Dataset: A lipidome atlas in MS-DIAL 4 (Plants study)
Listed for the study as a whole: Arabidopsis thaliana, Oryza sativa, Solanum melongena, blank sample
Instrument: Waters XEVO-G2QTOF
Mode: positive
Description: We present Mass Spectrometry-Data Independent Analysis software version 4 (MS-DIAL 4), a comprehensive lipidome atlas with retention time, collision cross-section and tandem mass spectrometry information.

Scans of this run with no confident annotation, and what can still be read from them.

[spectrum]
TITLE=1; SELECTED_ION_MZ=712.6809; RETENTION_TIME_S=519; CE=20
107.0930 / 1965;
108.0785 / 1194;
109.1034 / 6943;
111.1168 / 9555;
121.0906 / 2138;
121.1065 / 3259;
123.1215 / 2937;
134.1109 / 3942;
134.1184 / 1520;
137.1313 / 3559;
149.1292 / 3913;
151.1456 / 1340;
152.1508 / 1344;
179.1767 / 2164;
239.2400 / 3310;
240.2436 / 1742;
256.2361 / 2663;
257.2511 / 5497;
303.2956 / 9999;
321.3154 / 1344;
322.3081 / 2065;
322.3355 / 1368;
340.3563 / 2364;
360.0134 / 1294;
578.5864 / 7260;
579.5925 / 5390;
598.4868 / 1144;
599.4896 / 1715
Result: Best ion formula, uncertain: C44H90NO5+. A better scan would help confirm this. Some main peaks are unassigned, so the spectrum may be mixed.

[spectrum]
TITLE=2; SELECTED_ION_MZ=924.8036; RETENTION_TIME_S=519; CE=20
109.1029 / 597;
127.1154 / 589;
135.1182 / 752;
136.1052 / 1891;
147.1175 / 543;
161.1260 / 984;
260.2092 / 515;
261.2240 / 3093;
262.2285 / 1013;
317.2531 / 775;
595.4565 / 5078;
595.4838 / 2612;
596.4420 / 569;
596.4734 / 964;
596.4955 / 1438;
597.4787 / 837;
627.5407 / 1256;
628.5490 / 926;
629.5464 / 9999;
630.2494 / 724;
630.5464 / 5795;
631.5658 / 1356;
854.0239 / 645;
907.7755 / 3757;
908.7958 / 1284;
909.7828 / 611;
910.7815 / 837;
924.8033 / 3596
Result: Ion formula C59H106NO6+; adduct and structure open. A better scan would help confirm this.

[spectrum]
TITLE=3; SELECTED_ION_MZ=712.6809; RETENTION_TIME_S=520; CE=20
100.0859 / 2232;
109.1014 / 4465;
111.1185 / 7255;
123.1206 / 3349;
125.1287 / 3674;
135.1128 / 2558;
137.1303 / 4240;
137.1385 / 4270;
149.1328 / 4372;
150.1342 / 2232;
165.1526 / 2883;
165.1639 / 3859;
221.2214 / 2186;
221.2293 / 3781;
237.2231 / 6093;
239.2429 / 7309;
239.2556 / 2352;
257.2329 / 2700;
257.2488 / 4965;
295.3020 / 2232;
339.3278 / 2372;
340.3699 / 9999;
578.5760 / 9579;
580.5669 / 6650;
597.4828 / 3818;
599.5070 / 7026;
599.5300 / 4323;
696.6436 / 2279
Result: Best ion formula, uncertain: C44H90NO5+. Some main peaks are unassigned, so the spectrum may be mixed.

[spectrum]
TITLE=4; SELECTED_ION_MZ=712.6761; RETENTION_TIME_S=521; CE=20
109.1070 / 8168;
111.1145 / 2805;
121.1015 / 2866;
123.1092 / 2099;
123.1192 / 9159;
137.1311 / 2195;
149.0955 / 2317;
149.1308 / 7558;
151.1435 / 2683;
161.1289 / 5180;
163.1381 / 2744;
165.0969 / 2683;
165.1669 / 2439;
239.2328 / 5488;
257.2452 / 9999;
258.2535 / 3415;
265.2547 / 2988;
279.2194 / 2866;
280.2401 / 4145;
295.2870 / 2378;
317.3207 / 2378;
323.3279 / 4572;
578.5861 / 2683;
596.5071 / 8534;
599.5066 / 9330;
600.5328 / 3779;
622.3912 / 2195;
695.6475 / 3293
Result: Best ion formula, uncertain: C44H90NO5+. A better scan would help confirm this. Some main peaks are unassigned, so the spectrum may be mixed.

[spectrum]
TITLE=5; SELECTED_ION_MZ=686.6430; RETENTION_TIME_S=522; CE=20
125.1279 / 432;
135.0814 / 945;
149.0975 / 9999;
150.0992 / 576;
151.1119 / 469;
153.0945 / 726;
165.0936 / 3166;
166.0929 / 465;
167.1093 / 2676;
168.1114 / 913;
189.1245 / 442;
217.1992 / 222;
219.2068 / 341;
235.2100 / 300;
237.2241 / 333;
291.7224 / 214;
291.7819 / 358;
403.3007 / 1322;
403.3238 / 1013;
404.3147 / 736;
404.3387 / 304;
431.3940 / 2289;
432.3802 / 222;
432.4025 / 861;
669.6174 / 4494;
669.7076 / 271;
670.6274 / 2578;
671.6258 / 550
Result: Likely formula C45H80O3 ([M+NH4]+, ion C45H84NO3+). A better scan would help confirm this. Confidence 0.91.
Peak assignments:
- 670.6274 C45H82O3+•
- 669.6174 C45H81O3+
- 404.3147 C25H42NO3+
- 403.3238 C26H43O3+
- 151.1119 C10H15O+
- 149.0975 C10H13O+
- 135.0814 C9H11O+
Candidates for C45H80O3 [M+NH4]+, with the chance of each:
- CCCCCCCCCCCCCCCC(=O)Oc1c(C)c(C)c2c(c1C)CCC(C)(CCCC(C)CCCC(C)CCCC(C)C)O2: 10%
- CCCCCCCCCCCCCCCCC1(C)CCc2c(C)c(OC(=O)CCCCCCCCCCCCCCC)c(C)c(C)c2O1: 10%
- something else: 80%

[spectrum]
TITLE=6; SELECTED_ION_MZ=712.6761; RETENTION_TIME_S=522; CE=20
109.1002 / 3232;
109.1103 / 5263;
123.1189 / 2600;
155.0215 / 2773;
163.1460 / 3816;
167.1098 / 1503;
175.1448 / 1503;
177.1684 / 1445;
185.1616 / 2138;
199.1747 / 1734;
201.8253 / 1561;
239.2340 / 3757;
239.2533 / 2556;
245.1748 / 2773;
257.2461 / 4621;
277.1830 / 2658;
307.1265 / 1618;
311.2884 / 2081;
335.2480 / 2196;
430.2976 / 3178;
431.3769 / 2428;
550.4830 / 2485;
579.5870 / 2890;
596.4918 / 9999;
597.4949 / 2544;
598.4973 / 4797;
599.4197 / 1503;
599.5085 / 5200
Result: Best ion formula, uncertain: C44H90NO5+. A better scan would help confirm this. Some main peaks are unassigned, so the spectrum may be mixed.

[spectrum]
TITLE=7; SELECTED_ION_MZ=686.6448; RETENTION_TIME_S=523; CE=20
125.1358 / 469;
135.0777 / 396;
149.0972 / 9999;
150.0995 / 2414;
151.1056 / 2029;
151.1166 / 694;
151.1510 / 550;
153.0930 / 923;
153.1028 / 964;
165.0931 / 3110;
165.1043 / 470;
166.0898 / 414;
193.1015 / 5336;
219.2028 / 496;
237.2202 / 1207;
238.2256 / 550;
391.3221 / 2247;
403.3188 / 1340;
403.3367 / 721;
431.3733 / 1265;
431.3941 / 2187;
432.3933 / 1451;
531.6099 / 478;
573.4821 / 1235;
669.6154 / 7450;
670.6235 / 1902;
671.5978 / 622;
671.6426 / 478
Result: Ion formula C45H84NO3+; adduct and structure open. A better scan would help confirm this.

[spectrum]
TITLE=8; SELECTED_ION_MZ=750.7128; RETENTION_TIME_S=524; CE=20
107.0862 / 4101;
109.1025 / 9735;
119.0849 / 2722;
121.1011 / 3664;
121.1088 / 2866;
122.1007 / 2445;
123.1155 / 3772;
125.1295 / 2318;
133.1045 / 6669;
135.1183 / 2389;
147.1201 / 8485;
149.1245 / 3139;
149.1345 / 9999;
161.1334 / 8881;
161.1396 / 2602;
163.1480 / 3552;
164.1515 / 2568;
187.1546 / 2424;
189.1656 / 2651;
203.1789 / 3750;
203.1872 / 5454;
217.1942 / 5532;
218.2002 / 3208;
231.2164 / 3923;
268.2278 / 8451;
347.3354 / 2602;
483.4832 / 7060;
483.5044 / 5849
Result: Best ion formula, uncertain: C51H92NO2+.

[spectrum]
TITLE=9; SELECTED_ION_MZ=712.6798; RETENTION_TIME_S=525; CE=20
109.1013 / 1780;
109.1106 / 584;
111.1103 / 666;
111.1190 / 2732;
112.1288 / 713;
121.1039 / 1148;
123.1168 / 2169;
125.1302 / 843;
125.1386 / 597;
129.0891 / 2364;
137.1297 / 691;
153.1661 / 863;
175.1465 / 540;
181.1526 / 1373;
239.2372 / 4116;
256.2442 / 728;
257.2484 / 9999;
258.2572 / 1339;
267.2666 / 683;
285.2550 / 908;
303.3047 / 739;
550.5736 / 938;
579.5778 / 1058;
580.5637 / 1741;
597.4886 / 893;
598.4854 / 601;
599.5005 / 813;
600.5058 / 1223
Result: Best ion formula, uncertain: C44H90NO5+. Confidence 0.80.
Peak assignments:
- 579.5778 C41H73N+•
- 303.3047 C22H39+
- 257.2484 C16H33O2+
- 239.2372 C16H31O+
- 109.1013 C8H13+

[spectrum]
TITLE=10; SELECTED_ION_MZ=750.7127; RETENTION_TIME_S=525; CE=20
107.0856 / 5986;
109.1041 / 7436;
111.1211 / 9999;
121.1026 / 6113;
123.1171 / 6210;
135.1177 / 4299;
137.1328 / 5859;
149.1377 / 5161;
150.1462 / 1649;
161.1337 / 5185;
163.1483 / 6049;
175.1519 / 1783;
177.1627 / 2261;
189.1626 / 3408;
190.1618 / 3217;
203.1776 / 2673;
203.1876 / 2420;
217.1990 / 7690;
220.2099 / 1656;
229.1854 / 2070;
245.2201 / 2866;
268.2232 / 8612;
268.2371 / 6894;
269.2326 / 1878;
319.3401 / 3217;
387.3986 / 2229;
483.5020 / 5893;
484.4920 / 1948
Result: Best ion formula, uncertain: C51H92NO2+.

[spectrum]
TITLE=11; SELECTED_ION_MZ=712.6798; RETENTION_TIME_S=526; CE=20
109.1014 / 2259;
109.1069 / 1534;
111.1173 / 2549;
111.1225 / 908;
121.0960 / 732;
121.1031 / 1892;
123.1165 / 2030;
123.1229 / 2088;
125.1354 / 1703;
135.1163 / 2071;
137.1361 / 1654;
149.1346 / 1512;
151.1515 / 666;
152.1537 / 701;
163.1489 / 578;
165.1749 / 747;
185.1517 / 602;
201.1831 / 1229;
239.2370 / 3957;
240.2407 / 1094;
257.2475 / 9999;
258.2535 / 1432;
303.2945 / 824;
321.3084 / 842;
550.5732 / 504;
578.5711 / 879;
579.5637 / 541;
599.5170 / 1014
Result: Best ion formula, uncertain: C44H90NO5+. Confidence 0.78.
Peak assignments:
- 257.2475 C16H33O2+
- 239.2370 C16H31O+
- 163.1489 C12H19+
- 111.1173 C8H15+
- 109.1014 C8H13+

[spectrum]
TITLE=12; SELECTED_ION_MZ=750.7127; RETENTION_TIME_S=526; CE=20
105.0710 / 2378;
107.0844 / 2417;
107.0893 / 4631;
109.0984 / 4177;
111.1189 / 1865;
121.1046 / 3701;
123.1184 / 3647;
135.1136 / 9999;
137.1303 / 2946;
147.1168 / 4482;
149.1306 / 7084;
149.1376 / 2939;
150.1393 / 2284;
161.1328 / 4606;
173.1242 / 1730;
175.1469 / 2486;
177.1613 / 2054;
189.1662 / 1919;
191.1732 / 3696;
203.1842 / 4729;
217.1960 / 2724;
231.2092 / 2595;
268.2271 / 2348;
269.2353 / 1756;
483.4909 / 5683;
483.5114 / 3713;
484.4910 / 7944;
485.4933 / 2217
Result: Best ion formula, uncertain: C51H92NO2+. Some main peaks are unassigned, so the spectrum may be mixed.

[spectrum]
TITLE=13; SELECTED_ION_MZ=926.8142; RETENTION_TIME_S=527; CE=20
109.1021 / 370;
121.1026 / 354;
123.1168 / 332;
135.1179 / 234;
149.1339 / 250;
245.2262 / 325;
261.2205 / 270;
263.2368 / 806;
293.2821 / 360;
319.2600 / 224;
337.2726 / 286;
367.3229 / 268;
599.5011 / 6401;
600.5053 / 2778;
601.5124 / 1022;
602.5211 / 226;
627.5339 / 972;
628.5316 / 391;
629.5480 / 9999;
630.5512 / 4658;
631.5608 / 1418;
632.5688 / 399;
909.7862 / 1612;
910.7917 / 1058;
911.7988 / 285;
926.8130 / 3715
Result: Ion formula C59H108NO6+; adduct and structure open.

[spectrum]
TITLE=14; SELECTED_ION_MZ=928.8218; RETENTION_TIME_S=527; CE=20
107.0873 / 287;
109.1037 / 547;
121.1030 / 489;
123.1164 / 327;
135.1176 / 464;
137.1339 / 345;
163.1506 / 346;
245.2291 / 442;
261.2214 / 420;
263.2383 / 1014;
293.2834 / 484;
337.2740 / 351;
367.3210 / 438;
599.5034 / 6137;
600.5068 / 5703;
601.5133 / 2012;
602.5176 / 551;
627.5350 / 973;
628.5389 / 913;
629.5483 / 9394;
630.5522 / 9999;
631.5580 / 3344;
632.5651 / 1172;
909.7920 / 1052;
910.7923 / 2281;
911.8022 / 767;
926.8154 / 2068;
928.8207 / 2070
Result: Ion formula C59H108NO6+; adduct and structure open. Likely class: Glycerolipids. What was isolated is the M+2 isotope of that ion. Confidence 0.97.

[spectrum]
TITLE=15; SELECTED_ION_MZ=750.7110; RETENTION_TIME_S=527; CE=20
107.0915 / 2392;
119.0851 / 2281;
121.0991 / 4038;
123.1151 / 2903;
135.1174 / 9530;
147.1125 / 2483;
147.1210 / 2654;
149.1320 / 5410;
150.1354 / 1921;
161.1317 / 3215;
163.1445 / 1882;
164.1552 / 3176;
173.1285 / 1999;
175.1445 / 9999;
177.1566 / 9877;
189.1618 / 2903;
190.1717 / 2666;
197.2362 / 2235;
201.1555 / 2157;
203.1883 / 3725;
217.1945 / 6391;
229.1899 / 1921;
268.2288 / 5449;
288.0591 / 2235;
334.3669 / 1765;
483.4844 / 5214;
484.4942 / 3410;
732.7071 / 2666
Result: Best ion formula, uncertain: C51H92NO2+. Some main peaks are unassigned, so the spectrum may be mixed.

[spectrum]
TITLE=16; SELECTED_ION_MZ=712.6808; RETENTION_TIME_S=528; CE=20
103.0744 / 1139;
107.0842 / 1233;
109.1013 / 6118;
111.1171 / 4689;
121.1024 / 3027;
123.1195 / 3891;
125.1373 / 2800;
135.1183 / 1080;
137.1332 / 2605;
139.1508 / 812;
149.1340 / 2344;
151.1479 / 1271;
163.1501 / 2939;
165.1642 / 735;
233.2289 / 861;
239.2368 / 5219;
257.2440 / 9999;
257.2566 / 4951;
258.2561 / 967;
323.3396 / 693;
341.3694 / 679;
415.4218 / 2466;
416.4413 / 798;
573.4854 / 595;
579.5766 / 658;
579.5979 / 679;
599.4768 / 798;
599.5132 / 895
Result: Best ion formula, uncertain: C44H90NO5+. A better scan would help confirm this.

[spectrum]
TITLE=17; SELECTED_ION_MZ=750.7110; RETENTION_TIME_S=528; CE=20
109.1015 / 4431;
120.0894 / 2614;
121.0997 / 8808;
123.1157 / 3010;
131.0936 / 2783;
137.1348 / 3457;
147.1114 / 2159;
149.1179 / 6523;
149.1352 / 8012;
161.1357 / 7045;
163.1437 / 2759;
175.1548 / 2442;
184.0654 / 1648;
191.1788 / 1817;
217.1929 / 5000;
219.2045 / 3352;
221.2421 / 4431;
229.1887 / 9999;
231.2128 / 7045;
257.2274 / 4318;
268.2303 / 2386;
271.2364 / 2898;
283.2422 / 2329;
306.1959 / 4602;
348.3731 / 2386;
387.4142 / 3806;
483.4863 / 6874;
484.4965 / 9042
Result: Best ion formula, uncertain: C51H92NO2+. Some main peaks are unassigned, so the spectrum may be mixed.

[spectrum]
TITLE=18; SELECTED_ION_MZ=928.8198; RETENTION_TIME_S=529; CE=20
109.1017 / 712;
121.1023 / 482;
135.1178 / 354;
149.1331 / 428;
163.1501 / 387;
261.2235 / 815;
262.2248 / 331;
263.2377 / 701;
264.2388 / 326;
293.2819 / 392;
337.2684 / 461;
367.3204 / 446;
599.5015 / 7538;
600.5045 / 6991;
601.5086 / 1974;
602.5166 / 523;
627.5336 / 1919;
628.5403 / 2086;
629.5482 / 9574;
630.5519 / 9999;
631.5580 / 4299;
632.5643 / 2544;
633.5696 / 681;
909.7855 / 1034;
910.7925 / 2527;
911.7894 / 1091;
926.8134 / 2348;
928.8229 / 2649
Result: Ion formula C59H108NO6+; adduct and structure open. Likely class: Glycerolipids. What was isolated is the M+2 isotope of that ion. Confidence 0.95.

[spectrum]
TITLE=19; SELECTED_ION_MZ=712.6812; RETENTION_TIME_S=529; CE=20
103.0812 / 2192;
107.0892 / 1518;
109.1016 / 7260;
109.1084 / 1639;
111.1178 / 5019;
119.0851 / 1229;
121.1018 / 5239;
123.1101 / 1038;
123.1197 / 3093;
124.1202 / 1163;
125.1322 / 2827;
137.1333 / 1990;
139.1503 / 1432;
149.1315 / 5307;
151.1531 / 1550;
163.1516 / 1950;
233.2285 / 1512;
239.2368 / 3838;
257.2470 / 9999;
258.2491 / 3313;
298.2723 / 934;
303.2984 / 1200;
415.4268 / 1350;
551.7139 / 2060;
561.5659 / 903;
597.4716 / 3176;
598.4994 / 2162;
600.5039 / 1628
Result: Best ion formula, uncertain: C44H90NO5+. A better scan would help confirm this. Confidence 0.78.
Peak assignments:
- 257.2470 C16H33O2+
- 239.2368 C16H31O+
- 233.2285 C17H29+
- 137.1333 C10H17+
- 125.1322 C9H17+
- 119.0851 C9H11+
- 111.1178 C8H15+
- 109.1016 C8H13+
